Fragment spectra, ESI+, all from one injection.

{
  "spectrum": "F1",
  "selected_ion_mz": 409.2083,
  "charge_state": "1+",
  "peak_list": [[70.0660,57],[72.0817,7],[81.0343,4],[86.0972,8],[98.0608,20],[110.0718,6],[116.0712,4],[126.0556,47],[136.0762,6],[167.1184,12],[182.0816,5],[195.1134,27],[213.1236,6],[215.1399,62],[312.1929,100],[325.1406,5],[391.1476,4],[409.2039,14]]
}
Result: Ion C19H29N4O6+, likely [M+H]+ of C19H28N4O6; structure open. Retention time: 6.5 min.
Structure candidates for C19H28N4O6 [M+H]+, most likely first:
  CC(C)C1NC(=O)C2CCCN2C(=O)C2CCCN2C(=O)CC(C(=O)O)NC1=O, p=0.20
  not listed, p=0.80

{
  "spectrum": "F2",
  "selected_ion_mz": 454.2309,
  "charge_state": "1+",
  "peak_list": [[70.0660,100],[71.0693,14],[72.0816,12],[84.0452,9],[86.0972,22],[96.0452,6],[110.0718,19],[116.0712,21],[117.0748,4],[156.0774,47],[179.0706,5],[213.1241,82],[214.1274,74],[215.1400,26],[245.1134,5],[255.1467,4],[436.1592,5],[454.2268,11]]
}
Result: Small ions: 156.0774 C6H10N3O2+, 116.0712 C5H10NO2+, 110.0718 C5H8N3+, 86.0972 C5H12N+, 70.0660 C4H8N+. Retention time: 6.5 min.

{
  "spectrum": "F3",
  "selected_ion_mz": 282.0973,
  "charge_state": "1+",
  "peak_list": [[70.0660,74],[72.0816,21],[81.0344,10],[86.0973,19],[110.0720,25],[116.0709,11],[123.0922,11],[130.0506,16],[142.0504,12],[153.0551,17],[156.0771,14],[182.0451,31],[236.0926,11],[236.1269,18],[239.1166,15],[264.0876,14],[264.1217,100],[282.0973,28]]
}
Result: Ion C13H16NO6+, likely [M+H]+ of C13H15NO6; structure open. Retention time: 6.5 min.

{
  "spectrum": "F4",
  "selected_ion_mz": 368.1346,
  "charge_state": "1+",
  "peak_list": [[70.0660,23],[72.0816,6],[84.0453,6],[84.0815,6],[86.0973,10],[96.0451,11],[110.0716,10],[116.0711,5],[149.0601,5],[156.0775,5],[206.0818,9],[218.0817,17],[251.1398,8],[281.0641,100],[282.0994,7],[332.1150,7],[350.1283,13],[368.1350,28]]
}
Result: Tentative composition C17H22NO8+. This ion alone may not settle the call. Retention time: 6.5 min.

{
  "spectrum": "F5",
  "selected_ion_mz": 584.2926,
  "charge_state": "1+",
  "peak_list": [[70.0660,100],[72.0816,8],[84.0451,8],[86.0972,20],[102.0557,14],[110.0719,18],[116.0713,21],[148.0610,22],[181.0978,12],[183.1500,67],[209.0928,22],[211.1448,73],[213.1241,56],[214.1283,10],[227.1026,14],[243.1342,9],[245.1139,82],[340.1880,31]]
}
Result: Ranked ion formulas (unconfirmed): C26H42N5O10+ (97% of fragment height). Small ions: 116.0713 C5H10NO2+, 110.0719 C5H8N3+, 102.0557 C4H8NO2+, 86.0972 C5H12N+, 70.0660 C4H8N+. Retention time: 6.5 min.

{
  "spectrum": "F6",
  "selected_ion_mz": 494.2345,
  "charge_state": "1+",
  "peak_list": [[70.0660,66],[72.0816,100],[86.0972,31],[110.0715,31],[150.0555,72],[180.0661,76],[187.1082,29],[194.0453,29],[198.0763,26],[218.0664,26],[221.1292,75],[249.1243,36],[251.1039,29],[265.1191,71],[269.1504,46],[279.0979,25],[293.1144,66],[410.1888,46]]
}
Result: Small ions: 110.0715 C5H8N3+, 86.0972 C5H12N+, 72.0816 C4H10N+, 70.0660 C4H8N+. Retention time: 6.5 min.

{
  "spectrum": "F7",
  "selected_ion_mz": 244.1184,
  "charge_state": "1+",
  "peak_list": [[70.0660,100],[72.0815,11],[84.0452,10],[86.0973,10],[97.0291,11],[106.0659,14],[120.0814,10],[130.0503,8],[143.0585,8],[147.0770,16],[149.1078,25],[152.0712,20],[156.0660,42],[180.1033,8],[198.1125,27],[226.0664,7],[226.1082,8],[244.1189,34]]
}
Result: Ion C11H18NO5+, likely [M+H]+ of C11H17NO5; structure open. Retention time: 6.5 min.

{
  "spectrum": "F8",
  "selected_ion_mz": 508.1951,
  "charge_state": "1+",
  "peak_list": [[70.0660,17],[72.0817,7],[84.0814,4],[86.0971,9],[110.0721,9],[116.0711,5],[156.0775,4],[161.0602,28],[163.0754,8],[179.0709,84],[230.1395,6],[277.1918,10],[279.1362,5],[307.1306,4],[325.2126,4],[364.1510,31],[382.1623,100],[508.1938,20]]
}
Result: Small ions: 110.0721 C5H8N3+, 86.0971 C5H12N+, 72.0817 C4H10N+, 70.0660 C4H8N+. Retention time: 6.5 min.

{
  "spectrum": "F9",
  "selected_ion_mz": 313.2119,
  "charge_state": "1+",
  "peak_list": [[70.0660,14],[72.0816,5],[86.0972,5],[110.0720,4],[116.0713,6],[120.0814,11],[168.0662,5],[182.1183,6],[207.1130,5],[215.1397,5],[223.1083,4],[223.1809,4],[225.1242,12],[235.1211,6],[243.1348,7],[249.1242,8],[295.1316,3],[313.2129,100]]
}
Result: Ranked ion formulas (unconfirmed): C16H29N2O4+ (70% of fragment height). Small ions: 168.0662 C8H10NO3+, 120.0814 C8H10N+, 116.0713 C5H10NO2+, 86.0972 C5H12N+, 70.0660 C4H8N+. Retention time: 6.5 min.

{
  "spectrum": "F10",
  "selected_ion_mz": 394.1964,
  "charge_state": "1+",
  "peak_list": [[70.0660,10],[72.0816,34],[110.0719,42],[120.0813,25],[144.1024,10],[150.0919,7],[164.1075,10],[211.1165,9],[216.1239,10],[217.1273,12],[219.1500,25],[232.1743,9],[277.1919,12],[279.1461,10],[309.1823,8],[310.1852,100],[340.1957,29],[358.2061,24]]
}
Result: Ion C17H29N3NaO6+, likely [M+Na]+ of C17H29N3O6; structure open. This ion alone may not settle the call. Retention time: 6.5 min.

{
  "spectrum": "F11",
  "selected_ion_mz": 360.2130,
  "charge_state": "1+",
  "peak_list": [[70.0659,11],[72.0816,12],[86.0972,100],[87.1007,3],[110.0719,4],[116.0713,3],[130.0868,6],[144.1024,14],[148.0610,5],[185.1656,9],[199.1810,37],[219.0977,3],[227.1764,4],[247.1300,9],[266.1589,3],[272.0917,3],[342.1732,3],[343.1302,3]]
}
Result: Ion C16H30N3O6+, likely [M+H]+ of C16H29N3O6; structure open. Retention time: 6.5 min.
Structure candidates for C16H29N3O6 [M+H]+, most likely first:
  Ile-Ile-Asp, CCC(C)C(N)C(=O)NC(C(=O)NC(CC(=O)O)C(=O)O)C(C)CC, p=0.11
  Ile-Leu-Asp, CCC(C)C(N)C(=O)NC(CC(C)C)C(=O)NC(CC(=O)O)C(=O)O, p=0.09
  Leu-Ile-Asp, CCC(C)C(NC(=O)C(N)CC(C)C)C(=O)NC(CC(=O)O)C(=O)O, p=0.08
  Leu-Leu-Asp, CC(C)CC(N)C(=O)NC(CC(C)C)C(=O)NC(CC(=O)O)C(=O)O, p=0.06
  not listed, p=0.66

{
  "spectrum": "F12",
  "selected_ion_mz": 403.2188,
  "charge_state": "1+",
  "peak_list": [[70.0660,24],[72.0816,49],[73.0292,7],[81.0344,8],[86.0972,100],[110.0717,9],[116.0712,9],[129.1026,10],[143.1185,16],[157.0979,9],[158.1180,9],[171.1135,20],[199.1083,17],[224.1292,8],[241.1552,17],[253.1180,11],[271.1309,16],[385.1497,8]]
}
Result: Ranked ion formulas (unconfirmed): C17H31N4O7+ (92% of fragment height). Small ions: 171.1135 C8H15N2O2+, 143.1185 C7H15N2O+, 86.0972 C5H12N+, 72.0816 C4H10N+, 70.0660 C4H8N+. Retention time: 6.5 min.

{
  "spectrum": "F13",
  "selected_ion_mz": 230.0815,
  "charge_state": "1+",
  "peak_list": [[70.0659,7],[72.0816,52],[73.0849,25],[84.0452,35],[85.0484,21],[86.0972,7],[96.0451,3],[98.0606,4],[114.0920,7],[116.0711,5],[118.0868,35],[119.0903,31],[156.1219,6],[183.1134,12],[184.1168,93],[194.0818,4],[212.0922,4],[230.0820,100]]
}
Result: Tentative composition C13H12NO3+. This ion alone may not settle the call. Retention time: 6.5 min.

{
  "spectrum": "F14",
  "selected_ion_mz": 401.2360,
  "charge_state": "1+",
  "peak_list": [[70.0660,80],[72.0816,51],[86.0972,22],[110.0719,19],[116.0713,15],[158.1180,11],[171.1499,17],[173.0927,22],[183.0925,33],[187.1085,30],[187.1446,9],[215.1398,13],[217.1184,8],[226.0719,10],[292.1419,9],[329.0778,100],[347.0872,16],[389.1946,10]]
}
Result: Small ions: 173.0927 C7H13N2O3+, 110.0719 C5H8N3+, 86.0972 C5H12N+, 72.0816 C4H10N+, 70.0660 C4H8N+. Retention time: 6.5 min.

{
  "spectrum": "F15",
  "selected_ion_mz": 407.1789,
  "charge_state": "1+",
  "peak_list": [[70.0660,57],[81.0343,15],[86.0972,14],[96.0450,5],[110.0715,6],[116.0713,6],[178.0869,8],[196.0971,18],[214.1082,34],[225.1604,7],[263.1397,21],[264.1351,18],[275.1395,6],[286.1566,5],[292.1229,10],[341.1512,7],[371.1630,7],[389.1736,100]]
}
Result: Small ions: 116.0713 C5H10NO2+, 110.0715 C5H8N3+, 86.0972 C5H12N+, 81.0343 C5H5O+, 70.0660 C4H8N+. Retention time: 6.5 min.

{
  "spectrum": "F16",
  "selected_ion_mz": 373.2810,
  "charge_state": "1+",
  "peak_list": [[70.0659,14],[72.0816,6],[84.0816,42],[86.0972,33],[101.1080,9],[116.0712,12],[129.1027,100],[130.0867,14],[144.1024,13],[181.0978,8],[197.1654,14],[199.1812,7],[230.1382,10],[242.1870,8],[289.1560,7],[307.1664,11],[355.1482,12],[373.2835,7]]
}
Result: [M+H]+ of C18H36N4O4; a weak lead is Leu-Lys-Leu, CC(C)CC(N)C(=O)NC(CCCCN)C(=O)NC(CC(C)C)C(=O)O or something close to it. Retention time: 6.5 min.

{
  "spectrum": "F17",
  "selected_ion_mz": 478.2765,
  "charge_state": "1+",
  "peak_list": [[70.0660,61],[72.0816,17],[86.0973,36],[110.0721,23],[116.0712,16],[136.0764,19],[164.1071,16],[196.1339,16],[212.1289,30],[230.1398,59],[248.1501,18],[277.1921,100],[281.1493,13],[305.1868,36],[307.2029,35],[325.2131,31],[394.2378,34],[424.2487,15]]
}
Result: Small ions: 136.0764 C8H10NO+, 110.0721 C5H8N3+, 86.0973 C5H12N+, 72.0816 C4H10N+, 70.0660 C4H8N+. Retention time: 6.5 min.

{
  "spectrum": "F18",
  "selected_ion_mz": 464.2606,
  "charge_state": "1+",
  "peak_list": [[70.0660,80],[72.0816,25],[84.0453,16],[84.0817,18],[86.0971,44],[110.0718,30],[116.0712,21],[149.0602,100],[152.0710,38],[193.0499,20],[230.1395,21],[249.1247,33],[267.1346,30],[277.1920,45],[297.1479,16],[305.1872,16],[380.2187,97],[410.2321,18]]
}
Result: Mass differences fit 3 H2O to 410.2321. Small ions: 152.0710 C8H10NO2+, 110.0718 C5H8N3+, 86.0971 C5H12N+, 72.0816 C4H10N+, 70.0660 C4H8N+. Retention time: 6.5 min.

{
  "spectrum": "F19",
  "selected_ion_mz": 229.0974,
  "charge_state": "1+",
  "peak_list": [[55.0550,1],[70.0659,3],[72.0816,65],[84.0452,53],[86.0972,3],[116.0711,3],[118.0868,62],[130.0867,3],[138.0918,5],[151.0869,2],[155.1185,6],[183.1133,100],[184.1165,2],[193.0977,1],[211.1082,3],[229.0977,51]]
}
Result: Tentative composition C13H13N2O2+. This ion alone may not settle the call. Retention time: 6.5 min.

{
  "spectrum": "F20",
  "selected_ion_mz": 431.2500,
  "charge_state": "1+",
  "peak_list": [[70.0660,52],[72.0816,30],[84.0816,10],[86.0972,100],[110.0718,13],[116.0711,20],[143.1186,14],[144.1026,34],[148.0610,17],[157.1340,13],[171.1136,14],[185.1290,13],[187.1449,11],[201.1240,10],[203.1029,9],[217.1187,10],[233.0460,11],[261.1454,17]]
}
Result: Ion C19H35N4O7+, likely [M+H]+ of C19H34N4O7; structure open. Retention time: 6.5 min.

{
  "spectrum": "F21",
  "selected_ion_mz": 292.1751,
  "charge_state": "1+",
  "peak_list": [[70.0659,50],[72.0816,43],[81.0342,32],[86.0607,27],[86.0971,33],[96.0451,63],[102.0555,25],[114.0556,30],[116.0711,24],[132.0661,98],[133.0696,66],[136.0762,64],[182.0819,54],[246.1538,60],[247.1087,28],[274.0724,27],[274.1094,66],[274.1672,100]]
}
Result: Peaks explained: 274.1672 C13H24NO5+, 132.0661 C5H10NO3+. Tentative composition C13H26NO6+. Retention time: 6.5 min.

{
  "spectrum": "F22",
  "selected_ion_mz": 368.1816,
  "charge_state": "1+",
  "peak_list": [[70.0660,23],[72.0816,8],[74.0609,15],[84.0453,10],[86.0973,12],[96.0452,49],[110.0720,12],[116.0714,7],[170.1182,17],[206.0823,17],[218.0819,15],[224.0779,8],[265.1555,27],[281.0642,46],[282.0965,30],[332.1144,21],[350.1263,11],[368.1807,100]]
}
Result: Small ions: 170.1182 C9H16NO2+, 110.0720 C5H8N3+, 96.0452 C5H6NO+, 74.0609 C3H8NO+, 70.0660 C4H8N+. Retention time: 6.6 min.

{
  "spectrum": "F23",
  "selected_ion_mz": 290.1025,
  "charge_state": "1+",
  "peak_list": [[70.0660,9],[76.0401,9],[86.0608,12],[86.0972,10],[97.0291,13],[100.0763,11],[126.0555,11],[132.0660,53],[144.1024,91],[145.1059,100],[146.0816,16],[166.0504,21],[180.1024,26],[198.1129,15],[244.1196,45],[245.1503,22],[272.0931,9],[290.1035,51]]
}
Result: Fragment formulas: 166.0504 C8H8NO3+, 132.0660 C5H10NO3+. Tentative composition C15H16NO5+. Retention time: 6.6 min.

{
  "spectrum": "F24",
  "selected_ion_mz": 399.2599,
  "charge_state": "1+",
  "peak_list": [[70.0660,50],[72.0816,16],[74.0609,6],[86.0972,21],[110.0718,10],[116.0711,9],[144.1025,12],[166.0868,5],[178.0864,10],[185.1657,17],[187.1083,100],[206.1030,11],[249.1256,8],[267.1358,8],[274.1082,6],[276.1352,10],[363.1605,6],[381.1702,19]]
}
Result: Ion C19H35N4O5+, likely [M+H]+ of C19H34N4O5; structure open. Retention time: 6.6 min.

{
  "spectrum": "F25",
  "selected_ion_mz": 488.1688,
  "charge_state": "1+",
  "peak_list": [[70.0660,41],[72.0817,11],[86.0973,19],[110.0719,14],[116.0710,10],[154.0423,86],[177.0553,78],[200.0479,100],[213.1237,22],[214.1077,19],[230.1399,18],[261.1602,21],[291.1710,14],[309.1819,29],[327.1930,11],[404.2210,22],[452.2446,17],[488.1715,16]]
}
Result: Ranked ion formulas (unconfirmed): C20H30N3O9S+ (88% of fragment height). Small ions: 116.0710 C5H10NO2+, 110.0719 C5H8N3+, 86.0973 C5H12N+, 72.0817 C4H10N+, 70.0660 C4H8N+. Retention time: 6.6 min.

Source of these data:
Source given for the study: cereal vinegar sediment (food)
Mass spectrometer: Q Exactive HF-X
Preparation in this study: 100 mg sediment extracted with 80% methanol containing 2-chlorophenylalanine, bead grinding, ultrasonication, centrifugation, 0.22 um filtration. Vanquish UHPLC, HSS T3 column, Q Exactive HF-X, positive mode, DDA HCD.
Material: cereal vinegar sediment
Extract: 80% methanol
Method: positive mode, HSS T3, Q Exactive HF-X
Study: LC-MS raw data for cereal vinegar sediments
Tags: cereal vinegar sediment, LC-MS
